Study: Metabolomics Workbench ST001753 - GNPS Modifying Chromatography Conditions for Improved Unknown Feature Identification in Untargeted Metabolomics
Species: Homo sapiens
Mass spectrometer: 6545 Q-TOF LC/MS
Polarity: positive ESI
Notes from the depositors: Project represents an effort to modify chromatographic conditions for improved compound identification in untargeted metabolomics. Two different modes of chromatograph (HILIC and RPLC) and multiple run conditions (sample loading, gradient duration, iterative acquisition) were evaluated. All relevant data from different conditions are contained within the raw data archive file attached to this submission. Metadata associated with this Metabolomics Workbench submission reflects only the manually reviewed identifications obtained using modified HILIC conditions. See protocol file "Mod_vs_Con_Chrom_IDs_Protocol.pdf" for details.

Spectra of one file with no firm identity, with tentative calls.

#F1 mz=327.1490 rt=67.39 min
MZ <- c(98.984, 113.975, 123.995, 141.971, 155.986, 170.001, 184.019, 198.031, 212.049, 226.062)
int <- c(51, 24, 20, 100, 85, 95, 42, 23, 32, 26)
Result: Reads as iron adduct ion (FeC15H29NO3+).

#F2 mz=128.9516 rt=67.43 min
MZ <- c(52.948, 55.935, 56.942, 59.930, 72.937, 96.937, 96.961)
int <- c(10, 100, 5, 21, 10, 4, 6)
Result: Likely inorganic or metal-containing ion.

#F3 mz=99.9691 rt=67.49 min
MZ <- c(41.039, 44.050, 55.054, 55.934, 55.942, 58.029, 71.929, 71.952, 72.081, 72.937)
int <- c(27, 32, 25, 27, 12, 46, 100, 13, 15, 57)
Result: No confident formula. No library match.

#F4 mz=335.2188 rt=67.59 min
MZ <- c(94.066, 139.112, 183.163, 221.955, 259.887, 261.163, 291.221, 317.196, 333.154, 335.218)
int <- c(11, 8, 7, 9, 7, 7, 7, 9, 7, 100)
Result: Small ions: 139.112 C9H15O+. No confident formula. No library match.

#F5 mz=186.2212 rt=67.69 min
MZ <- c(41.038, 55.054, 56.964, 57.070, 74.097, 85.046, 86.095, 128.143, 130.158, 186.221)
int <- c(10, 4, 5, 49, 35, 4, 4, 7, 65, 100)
annotation <- c("C3H5+", "C4H7+", NA, "C4H9+", "C4H12N+", NA, "C5H12N+", "C8H18N+ (loss of C4H10)", "C8H20N+ (loss of C4H8)", "C12H28N+ (precursor)")
Result: Ion formula probably C12H28N+. This spectrum alone may not be enough to confirm it.

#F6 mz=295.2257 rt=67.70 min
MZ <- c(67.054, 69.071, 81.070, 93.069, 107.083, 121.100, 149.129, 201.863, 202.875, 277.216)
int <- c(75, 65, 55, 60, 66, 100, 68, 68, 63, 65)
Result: Ion formula C18H31O3+; adduct and structure open.

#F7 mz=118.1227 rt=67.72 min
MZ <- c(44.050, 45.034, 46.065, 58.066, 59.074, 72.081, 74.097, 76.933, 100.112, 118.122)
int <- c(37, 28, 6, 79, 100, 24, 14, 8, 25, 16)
annotation <- c("C2H6N+ (loss of C4H10O)", NA, "C2H8N+ (loss of C4H8O)", "C3H8N+ (loss of C3H8O)", NA, "C4H10N+ (loss of C2H6O)", "C4H12N+ (loss of C2H4O)", NA, "C6H14N+ (loss of H2O)", "C6H16NO+ (precursor)")
Result: Likely N,N-Diethylethanolamine, CCN(CC)CCO (C6H15NO, [M+H]+). Likely class: Organonitrogen compounds.
Structure candidates for C6H15NO [M+H]+, most likely first: N,N-Diethylethanolamine, CCN(CC)CCO (0.80) | none of these (0.20)

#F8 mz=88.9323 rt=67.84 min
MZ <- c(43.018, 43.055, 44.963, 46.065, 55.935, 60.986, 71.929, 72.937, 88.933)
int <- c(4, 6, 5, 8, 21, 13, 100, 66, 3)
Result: Likely inorganic or metal-containing ion.

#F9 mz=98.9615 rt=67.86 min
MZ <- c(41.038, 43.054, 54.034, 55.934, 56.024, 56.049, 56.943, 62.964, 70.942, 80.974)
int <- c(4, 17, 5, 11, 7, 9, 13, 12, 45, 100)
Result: Likely inorganic or metal-containing ion.

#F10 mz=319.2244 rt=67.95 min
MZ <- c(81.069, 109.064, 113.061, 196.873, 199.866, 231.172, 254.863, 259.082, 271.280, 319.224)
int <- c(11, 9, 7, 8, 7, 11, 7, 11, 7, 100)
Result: Ion formula C18H32NaO3+; adduct and structure open. Another ion of the same compound would help confirm this.

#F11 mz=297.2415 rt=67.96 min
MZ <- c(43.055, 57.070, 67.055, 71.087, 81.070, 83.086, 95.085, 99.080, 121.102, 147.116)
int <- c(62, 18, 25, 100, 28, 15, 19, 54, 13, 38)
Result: Small ions: 95.085 C7H11+, 83.086 C6H11+, 81.070 C6H9+, 57.070 C4H9+. No confident formula. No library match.

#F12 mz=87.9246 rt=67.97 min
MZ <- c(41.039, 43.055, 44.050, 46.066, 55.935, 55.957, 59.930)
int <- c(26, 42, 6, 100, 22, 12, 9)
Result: No confident formula. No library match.

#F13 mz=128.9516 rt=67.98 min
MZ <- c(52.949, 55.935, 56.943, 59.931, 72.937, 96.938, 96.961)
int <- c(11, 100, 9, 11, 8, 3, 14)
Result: Likely inorganic or metal-containing ion.

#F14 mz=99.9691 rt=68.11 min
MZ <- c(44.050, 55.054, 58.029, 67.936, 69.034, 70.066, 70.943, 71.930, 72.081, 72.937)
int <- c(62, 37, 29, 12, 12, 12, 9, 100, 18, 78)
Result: No confident formula. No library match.

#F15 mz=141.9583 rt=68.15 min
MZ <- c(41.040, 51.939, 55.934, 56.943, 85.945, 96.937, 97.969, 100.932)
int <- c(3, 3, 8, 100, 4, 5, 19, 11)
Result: Likely inorganic or metal-containing ion.

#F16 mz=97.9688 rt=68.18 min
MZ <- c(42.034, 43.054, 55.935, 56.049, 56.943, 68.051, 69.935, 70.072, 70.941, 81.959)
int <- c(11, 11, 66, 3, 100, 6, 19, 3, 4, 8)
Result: Likely inorganic or metal-containing ion.

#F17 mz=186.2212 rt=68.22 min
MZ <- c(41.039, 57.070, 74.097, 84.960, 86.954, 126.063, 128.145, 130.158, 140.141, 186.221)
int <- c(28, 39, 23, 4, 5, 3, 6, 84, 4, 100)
annotation <- c("C3H5+", "C4H9+", NA, NA, NA, NA, NA, "C8H20N+ (loss of C4H8)", NA, "C12H28N+ (precursor)")
Result: Ion formula probably C12H28N+. This spectrum alone may not be enough to confirm it.

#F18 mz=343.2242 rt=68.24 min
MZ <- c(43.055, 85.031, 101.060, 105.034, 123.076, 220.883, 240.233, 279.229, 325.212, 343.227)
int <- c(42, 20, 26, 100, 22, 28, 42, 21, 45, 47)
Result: Ion formula probably C20H32NaO3+.

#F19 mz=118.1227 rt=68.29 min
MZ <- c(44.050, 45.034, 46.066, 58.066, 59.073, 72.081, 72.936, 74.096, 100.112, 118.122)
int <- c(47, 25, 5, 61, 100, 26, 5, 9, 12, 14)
annotation <- c("C2H6N+ (loss of C4H10O)", "C2H5O+ (loss of C4H11N)", "C2H8N+ (loss of C4H8O)", "C3H8N+ (loss of C3H8O)", NA, "C4H10N+ (loss of C2H6O)", NA, "C4H12N+ (loss of C2H4O)", "C6H14N+ (loss of H2O)", "C6H16NO+ (precursor)")
Result: Likely N,N-Diethylethanolamine, CCN(CC)CCO (C6H15NO, [M+H]+).
Structure candidates for C6H15NO [M+H]+, most likely first: N,N-Diethylethanolamine, CCN(CC)CCO (0.80) | none of these (0.20)

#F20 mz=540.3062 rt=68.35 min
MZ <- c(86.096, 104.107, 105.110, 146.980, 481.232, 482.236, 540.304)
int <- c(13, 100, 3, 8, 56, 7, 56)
annotation <- c("C5H12N+", "C5H14NO+", NA, NA, "C23H39NaO7P+ (loss of C3H9N)", NA, "C26H48NNaO7P+ (precursor)")
Result: Ion C26H48NNaO7P+, likely [M+Na]+ of C26H48NO7P; structure open. Likely class: Glycerophospholipids.

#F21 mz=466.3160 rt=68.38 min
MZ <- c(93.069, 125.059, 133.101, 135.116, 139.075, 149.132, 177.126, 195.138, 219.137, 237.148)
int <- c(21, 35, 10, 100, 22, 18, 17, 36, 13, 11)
annotation <- c("C7H9+", "C7H9O2+", "C10H13+", "C10H15+", "C8H11O2+", "C11H17+", "C12H17O+", "C12H19O2+", "C14H19O2+", "C14H21O3+")
Result: Ion C26H44NO6+, likely [M+NH4]+ of C26H40O6; structure open.

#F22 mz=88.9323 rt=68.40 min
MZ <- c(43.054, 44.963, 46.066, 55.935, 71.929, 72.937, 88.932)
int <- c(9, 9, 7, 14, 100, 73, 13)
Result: Likely inorganic or metal-containing ion.

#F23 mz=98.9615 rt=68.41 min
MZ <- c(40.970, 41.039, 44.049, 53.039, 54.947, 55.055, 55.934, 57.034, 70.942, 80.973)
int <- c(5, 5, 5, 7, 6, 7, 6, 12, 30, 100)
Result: Likely inorganic or metal-containing ion.

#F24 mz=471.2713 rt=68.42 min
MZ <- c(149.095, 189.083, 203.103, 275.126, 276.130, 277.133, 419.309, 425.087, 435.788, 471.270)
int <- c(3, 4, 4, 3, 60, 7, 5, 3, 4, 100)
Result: Ion formula probably C26H40NaO6+. Another ion of the same compound would help confirm this.

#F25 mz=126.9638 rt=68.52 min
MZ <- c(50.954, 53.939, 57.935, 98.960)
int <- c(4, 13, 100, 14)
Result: Likely inorganic or metal-containing ion.

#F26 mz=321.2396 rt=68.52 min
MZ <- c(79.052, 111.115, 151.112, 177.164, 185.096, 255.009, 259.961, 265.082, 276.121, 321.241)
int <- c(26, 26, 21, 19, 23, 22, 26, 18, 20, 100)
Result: No confident formula. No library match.

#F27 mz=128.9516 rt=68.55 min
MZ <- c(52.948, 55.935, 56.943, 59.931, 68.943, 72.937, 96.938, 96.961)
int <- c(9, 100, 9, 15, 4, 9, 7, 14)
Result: Likely inorganic or metal-containing ion.

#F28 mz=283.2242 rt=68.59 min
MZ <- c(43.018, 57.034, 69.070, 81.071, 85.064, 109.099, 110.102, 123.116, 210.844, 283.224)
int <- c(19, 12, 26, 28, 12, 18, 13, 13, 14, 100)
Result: Ion formula C15H32NaO3+; adduct and structure open. Another ion of the same compound would help confirm this.

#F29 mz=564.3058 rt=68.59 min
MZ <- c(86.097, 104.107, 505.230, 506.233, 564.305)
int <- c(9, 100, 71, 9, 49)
annotation <- c("C5H12N+", "C5H14NO+", "C25H39NaO7P+ (loss of C3H9N)", NA, "C28H48NNaO7P+ (precursor)")
Result: Tentatively the lipid LPC 20:5 (C28H48NO7P, [M+Na]+).

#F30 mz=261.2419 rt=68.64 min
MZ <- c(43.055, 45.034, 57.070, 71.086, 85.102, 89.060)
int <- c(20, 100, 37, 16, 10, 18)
annotation <- c("C3H7+", "C2H5O+", "C4H9+", "C5H11+", "C6H13+", NA)
Result: Likely 2-(2-undecoxyethoxy)ethanol, CCCCCCCCCCCOCCOCCO or a close isomer (C15H32O3, [M+H]+).
Structure candidates for C15H32O3 [M+H]+, most likely first: 2-(2-undecoxyethoxy)ethanol, CCCCCCCCCCCOCCOCCO (0.74) | none of these (0.26)

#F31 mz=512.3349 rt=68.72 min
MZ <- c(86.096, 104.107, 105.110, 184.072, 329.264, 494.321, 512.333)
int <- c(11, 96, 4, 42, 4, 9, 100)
annotation <- c("C5H12N+", "C5H14NO+", NA, "C5H15NO4P+", NA, "C24H49NO7P+ (loss of H2O)", "C24H51NO8P+ (precursor)")
Result: Tentatively the lipid LPC 16:0;O (C24H50NO8P, [M+H]+).

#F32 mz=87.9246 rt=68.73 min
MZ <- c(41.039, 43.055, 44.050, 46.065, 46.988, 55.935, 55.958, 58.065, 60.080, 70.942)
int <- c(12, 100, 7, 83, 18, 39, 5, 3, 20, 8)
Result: No confident formula. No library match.

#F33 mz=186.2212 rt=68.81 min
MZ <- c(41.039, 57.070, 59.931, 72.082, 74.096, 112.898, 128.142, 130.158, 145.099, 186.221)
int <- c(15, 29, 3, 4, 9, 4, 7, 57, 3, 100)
annotation <- c("C3H5+", "C4H9+", NA, "C4H10N+", "C4H12N+", NA, NA, "C8H20N+ (loss of C4H8)", NA, "C12H28N+ (precursor)")
Result: Ion formula probably C12H28N+. This spectrum alone may not be enough to confirm it.

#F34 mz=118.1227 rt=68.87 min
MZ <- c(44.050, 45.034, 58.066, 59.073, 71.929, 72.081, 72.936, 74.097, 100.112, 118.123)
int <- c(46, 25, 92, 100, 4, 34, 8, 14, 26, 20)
annotation <- c("C2H6N+ (loss of C4H10O)", "C2H5O+ (loss of C4H11N)", "C3H8N+ (loss of C3H8O)", NA, NA, "C4H10N+ (loss of C2H6O)", NA, "C4H12N+ (loss of C2H4O)", "C6H14N+ (loss of H2O)", "C6H16NO+ (precursor)")
Result: Likely N,N-Diethylethanolamine, CCN(CC)CCO (C6H15NO, [M+H]+).
Structure candidates for C6H15NO [M+H]+, most likely first: N,N-Diethylethanolamine, CCN(CC)CCO (0.80) | none of these (0.20)
